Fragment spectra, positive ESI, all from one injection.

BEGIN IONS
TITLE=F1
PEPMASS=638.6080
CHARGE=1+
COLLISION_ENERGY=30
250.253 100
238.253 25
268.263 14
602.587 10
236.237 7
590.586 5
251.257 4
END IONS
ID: Likely the lipid Cer 40:1;O3 (C40H79NO4, [M+H]+). Estimated probability 0.88. Elutes at 17.8 min.
Fragment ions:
236.237 = C16H30N+
238.253 = C16H32N+
250.253 = C17H32N+
268.263 = C17H34NO+
590.586 = C39H76NO2+
602.587 = C40H76NO2+

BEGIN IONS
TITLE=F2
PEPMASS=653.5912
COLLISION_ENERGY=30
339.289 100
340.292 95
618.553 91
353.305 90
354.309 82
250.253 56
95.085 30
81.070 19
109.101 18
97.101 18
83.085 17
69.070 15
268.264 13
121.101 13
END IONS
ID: A weak lead: Cer 40:2;O4, C40H77NO5, [M+H]+. The selected precursor is its M+1 isotope peak. Estimated probability 0.66. Elutes at 17.8 min.

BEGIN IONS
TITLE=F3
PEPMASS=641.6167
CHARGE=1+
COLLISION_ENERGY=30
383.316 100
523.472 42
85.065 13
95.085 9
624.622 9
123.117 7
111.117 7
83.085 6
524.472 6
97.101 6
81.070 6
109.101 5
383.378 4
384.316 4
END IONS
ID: Small ions: 123.117 C9H15+, 111.117 C8H15+, 109.101 C8H13+, 97.101 C7H13+, 95.085 C7H11+, 85.065 C5H9O+, 83.085 C6H11+, 81.070 C6H9+. The spectrum may be mixed. Elutes at 17.8 min.

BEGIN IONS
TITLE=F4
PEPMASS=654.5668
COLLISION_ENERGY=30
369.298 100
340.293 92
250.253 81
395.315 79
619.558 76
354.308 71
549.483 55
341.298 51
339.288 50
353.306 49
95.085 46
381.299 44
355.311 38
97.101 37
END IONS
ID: Ion formula probably C39H76NO6+. Estimated probability 0.72. The spectrum may be mixed. Elutes at 17.8 min.
Fragment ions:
95.085 = C7H11+
97.101 = C7H13+
250.253 = C17H32N+
339.288 = C21H39O3+
369.298 = C22H41O4+
381.299 = C23H41O4+
395.315 = C24H43O4+

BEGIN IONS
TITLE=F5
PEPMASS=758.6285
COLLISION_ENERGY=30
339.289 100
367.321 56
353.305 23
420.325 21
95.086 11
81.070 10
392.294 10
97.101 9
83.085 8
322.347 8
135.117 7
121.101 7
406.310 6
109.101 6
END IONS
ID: Small ions: 135.117 C10H15+, 121.101 C9H13+, 109.101 C8H13+, 97.101 C7H13+, 95.086 C7H11+, 83.085 C6H11+, 81.070 C6H9+. The spectrum may be mixed. Elutes at 17.8 min.

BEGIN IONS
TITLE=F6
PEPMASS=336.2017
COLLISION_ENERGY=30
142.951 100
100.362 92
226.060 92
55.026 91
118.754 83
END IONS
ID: Ion formula probably C15H30NO7+. This ion alone may not settle the call. Some main peaks are unassigned, so the spectrum may be mixed. Elutes at 17.8 min.

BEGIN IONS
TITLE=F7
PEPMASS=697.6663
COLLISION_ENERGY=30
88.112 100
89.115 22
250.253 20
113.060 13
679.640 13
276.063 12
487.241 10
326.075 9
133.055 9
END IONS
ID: Small ions: 113.060 C6H9O2+, 88.112 C5H14N+. The spectrum may be mixed. Elutes at 17.8 min.

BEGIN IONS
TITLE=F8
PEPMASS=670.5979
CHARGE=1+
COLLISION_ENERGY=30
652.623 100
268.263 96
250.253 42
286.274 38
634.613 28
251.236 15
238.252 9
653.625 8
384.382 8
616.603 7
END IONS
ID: Ion formula probably C40H80NO6+. This ion alone may not settle the call. Estimated probability 0.58. The spectrum may be mixed. Elutes at 17.8 min.
Fragment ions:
238.252 = C16H32N+
250.253 = C17H32N+
251.236 = C17H31O+
268.263 = C17H34NO+
286.274 = C17H36NO2+
384.382 = C24H50NO2+

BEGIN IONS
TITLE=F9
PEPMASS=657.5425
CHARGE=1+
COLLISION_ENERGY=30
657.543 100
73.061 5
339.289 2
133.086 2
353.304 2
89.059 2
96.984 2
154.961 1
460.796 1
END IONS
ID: The ion is C40H74NaO5+. This ion alone may not settle the call. Elutes at 17.8 min.

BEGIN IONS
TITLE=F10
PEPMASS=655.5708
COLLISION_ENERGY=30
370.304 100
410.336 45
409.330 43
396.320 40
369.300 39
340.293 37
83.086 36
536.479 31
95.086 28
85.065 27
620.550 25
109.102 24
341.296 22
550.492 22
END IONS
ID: Ion formula probably C39H76NO6+. The selected precursor is its M+1 isotope peak. Elutes at 17.8 min.

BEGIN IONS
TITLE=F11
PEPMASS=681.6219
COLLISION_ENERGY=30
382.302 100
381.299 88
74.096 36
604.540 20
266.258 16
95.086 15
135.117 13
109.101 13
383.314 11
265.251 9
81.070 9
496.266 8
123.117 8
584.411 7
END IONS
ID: Ion formula probably C42H82NO5+. The selected precursor is its M+1 isotope peak. Estimated probability 0.75. The spectrum may be mixed. Elutes at 17.8 min.

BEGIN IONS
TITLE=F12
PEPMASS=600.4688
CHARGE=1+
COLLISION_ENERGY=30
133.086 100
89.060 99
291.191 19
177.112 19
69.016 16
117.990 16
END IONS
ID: Likely Polidocanol, CCCCCCCCCCCCOCCOCCOCCOCCOCCOCCOCCOCCOCCO or a close isomer (C30H62O10, [M+NH4]+). Likely class: Organooxygen compounds. Estimated probability 0.85. Elutes at 17.8 min.
Candidates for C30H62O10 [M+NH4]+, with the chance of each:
85% Polidocanol, CCCCCCCCCCCCOCCOCCOCCOCCOCCOCCOCCOCCOCCO
15% something else
Fragment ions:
89.060 = C4H9O2+
133.086 = C6H13O3+
177.112 = C8H17O4+

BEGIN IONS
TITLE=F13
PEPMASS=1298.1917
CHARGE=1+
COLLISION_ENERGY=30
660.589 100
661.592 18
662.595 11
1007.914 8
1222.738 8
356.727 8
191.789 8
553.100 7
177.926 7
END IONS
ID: Ion formula probably C80H158N2NaO8+. This ion alone may not settle the call. Some main peaks are unassigned, so the spectrum may be mixed. Elutes at 17.8 min.

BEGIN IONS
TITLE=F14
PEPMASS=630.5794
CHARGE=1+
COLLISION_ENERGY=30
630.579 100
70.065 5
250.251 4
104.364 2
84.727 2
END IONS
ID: Likely the lipid Cer 39:1;O2 (C39H77NO3, [M+Na]+). This ion alone may not settle the call. Estimated probability 0.83. Elutes at 17.8 min.
Fragment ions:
70.065 = C4H8N+
250.251 = C17H32N+
630.579 = precursor

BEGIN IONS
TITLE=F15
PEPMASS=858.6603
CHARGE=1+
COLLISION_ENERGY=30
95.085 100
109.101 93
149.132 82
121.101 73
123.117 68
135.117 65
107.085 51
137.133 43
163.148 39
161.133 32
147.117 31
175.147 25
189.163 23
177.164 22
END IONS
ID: Ion C55H88NO6+, likely [M+NH4]+ of C55H84O6; structure open. Estimated probability 0.88. Elutes at 17.8 min.
Fragment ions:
95.085 = C7H11+
107.085 = C8H11+
109.101 = C8H13+
121.101 = C9H13+
123.117 = C9H15+
135.117 = C10H15+
137.133 = C10H17+
147.117 = C11H15+
149.132 = C11H17+
161.133 = C12H17+
163.148 = C12H19+
175.147 = C13H19+
177.164 = C13H21+
189.163 = C14H21+

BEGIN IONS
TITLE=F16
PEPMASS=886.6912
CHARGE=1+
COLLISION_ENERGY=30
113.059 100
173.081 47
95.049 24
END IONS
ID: Small ions: 173.081 C8H13O4+, 113.059 C6H9O2+, 95.049 C6H7O+. Elutes at 17.8 min.

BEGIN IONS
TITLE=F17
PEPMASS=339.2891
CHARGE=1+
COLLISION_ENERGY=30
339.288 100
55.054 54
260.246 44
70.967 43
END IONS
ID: Ion formula probably C21H39O3+. Elutes at 17.8 min.

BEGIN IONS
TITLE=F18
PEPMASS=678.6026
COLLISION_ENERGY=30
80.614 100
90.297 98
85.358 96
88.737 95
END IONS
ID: The ion is C42H80NO5+. A better scan would help confirm this. Some main peaks are unassigned, so the spectrum may be mixed. Elutes at 17.8 min.

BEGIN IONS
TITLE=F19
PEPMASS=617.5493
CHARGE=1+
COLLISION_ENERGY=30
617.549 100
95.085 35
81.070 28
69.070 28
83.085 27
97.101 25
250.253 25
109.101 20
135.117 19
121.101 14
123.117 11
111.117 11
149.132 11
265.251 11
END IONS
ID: Ion formula probably C40H73O4+. Elutes at 17.9 min.
Fragment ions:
69.070 = C5H9+
81.070 = C6H9+
83.085 = C6H11+
95.085 = C7H11+
97.101 = C7H13+
109.101 = C8H13+
111.117 = C8H15+
121.101 = C9H13+
123.117 = C9H15+
135.117 = C10H15+
149.132 = C11H17+
265.251 = C18H33O+
617.549 = precursor

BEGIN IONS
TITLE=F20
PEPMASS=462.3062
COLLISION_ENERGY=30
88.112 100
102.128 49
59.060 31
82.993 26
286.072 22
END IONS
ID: Small ions: 102.128 C6H16N+, 88.112 C5H14N+, 59.060 C2H7N2+. The spectrum may be mixed. Elutes at 17.9 min.

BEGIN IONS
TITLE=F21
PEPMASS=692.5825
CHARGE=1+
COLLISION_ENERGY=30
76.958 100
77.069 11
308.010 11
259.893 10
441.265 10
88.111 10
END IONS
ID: The ion is C42H78NO6+. A better scan would help confirm this. The spectrum may be mixed. Elutes at 17.9 min.

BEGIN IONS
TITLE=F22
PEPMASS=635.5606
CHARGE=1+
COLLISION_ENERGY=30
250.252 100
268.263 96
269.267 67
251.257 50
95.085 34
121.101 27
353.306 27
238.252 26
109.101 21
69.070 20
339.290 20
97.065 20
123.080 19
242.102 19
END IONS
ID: Ion formula probably C40H75O5+. Elutes at 17.9 min.

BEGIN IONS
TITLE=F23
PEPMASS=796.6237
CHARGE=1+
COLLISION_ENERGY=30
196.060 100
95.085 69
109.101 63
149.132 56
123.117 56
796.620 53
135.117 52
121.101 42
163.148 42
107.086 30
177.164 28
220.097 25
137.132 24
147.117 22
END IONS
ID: Small ions: 163.148 C12H19+, 149.132 C11H17+, 137.132 C10H17+, 135.117 C10H15+, 123.117 C9H15+, 121.101 C9H13+, 109.101 C8H13+, 107.086 C8H11+, 95.085 C7H11+. Elutes at 17.9 min.

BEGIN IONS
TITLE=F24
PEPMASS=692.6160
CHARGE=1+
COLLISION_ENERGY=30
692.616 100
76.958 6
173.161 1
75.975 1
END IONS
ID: The ion is C41H83NNaO5+. This ion alone may not settle the call. Elutes at 17.9 min.

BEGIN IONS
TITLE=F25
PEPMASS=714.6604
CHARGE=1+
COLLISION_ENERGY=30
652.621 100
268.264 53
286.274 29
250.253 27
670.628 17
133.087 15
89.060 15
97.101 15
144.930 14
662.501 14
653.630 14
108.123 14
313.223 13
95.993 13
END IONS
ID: Small ions: 97.101 C7H13+, 89.060 C4H9O2+. Elutes at 17.9 min.

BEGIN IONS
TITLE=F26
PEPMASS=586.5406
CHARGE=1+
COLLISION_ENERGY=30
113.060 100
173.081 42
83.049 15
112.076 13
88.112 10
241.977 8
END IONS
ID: Ion formula probably C35H72NO5+. A better scan would help confirm this. Estimated probability 0.83. Elutes at 17.9 min.
Fragment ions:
83.049 = C5H7O+
113.060 = C6H9O2+
173.081 = C8H13O4+

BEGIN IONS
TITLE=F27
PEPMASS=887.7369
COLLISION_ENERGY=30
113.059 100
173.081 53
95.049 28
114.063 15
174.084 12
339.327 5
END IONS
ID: Small ions: 173.081 C8H13O4+, 113.059 C6H9O2+, 95.049 C6H7O+. The spectrum may be mixed. Elutes at 17.9 min.

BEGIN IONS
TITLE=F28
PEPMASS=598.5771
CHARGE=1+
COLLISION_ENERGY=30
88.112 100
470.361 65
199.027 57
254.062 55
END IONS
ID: Ion formula probably C37H76NO4+. A better scan would help confirm this. Elutes at 17.9 min.

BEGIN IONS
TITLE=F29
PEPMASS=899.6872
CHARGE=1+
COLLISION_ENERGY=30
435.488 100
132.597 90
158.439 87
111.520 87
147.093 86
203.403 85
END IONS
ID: Ion formula probably C57H91N2O6+. This ion alone may not settle the call. Some main peaks are unassigned, so the spectrum may be mixed. Elutes at 17.9 min.

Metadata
Species: Caenorhabditis elegans
Mass spectrometer: Thermo Orbitrap ID-X Tribrid
Run details: method: positive mode lipidomics, C18; genotype: wild type; time: day 1 adult; material: whole worms (day 1 adults); medium: NGM plates with OP50, 51 mM NaCl; sample source: C.Elegans tissue
Data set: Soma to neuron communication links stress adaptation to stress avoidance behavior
